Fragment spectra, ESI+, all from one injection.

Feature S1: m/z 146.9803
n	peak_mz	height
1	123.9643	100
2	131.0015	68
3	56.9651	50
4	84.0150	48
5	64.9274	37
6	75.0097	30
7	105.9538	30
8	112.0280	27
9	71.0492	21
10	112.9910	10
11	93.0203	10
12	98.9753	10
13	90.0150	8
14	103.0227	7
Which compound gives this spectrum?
Likely inorganic or metal-containing ion. This scan alone may not settle the call. Confidence 0.78. It comes off at 1.7 min.

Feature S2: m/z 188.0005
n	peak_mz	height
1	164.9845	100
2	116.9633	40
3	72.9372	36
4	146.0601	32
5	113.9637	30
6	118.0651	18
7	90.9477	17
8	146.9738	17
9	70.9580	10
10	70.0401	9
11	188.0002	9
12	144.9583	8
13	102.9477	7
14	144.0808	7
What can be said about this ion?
Likely iron adduct ion: FeC5H10NO3+. Confidence 0.95. It comes off at 1.7 min.

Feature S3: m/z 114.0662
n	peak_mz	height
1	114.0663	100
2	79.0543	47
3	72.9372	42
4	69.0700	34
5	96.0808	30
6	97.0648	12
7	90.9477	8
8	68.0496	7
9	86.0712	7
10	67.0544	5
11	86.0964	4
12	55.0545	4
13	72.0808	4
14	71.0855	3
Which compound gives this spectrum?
Composition C4H8N3O+; not identified further. It comes off at 1.7 min.

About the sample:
Species: Mus musculus
Instrument: Q Exactive
Preparation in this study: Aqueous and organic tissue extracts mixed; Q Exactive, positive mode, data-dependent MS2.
Sample: material: oesophagus tissue; extract: aqueous and organic extracts mixed; method: Q Exactive, positive mode, ddMS2
Data set: Mice GIMap Oesophagus Positive
Repository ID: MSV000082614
